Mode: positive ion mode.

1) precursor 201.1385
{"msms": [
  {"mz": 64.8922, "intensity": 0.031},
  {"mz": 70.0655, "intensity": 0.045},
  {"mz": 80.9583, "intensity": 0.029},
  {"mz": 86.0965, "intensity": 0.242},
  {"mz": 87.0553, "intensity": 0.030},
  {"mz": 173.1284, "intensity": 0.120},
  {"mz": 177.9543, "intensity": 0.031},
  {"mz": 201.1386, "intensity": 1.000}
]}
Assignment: Tentative composition C13H17N2+. (p = 0.72). Retention time: 3.2 min.
Peak formulas, by exact mass: 70.0655 C4H8N+; 86.0965 C5H12N+; 201.1386 C13H17N2+ precursor

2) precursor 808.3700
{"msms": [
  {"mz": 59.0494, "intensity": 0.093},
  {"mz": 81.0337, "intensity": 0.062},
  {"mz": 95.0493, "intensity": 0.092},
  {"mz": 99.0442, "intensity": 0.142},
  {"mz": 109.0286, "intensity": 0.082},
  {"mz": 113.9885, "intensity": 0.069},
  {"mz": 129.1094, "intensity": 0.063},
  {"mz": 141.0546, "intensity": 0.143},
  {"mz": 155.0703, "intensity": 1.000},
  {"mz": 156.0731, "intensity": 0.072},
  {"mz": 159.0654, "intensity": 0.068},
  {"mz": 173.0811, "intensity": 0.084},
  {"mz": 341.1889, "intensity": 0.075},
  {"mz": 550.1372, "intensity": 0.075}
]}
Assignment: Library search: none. Formula: undetermined. By mass alone: 173.0811 C8H13O4+, 159.0654 C7H11O4+, 155.0703 C8H11O3+, 141.0546 C7H9O3+, 109.0286 C6H5O2+, 99.0442 C5H7O2+, 95.0493 C6H7O+, 81.0337 C5H5O+, 59.0494 C3H7O+. Retention time: 5.0 min.

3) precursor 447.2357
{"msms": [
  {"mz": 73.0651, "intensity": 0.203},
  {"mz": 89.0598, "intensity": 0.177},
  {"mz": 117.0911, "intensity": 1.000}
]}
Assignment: Tentative composition C18H40O10P+. (p = 0.55). Retention time: 4.1 min.
Candidates for C18H39O10P [M+H]+, with the chance of each: tris[2-(2-ethoxyethoxy)ethyl] phosphate, CCOCCOCCOP(=O)(OCCOCCOCC)OCCOCCOCC: 0.11; bis[2-[2-(2-ethoxyethoxy)ethoxy]ethyl] ethyl phosphate, CCOCCOCCOCCOP(=O)(OCC)OCCOCCOCCOCC: 0.04; other: 0.85
Peak formulas, by exact mass: 73.0651 C4H9O+; 89.0598 C4H9O2+; 117.0911 C6H13O2+

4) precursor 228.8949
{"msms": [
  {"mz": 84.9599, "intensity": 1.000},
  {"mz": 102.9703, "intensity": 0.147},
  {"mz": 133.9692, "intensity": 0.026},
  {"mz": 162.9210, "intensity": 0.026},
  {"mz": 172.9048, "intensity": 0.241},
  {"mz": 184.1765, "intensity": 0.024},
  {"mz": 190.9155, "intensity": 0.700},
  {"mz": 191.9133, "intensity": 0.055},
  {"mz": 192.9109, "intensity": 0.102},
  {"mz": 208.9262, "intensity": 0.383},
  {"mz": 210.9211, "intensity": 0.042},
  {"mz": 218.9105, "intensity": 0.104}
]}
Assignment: Reads as inorganic or metal-containing ion. (p = 0.80). Retention time: 12.1 min.

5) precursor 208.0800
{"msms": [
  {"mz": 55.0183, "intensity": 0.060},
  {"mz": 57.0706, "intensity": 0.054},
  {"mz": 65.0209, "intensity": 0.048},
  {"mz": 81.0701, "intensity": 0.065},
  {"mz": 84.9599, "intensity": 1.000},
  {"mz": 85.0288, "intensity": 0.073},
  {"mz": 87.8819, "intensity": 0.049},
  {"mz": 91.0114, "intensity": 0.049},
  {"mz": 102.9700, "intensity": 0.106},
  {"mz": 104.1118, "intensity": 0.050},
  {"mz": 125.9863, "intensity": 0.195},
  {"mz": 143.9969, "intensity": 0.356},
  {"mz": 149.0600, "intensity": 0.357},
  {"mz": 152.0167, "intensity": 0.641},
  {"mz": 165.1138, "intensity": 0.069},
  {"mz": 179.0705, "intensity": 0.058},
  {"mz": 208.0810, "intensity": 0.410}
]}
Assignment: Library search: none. Formula: undetermined. Losses from the precursor: C4H8 to 152.0167. By mass alone: 85.0288 C4H5O2+, 81.0701 C6H9+, 55.0183 C3H3O+. Retention time: 4.7 min.

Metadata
Organism: Homo sapiens
Mass spectrometer: Q Exactive
Preparation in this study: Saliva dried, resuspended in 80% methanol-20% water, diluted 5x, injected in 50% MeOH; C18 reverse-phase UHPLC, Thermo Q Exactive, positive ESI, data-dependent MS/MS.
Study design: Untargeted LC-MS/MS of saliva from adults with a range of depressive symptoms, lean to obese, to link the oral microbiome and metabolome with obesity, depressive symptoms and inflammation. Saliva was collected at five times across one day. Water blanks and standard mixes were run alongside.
Material: saliva
Extract: 80% methanol
Time: 10:00 h
Project: SEED - Saliva Dataset
Keywords: saliva, human, SEED
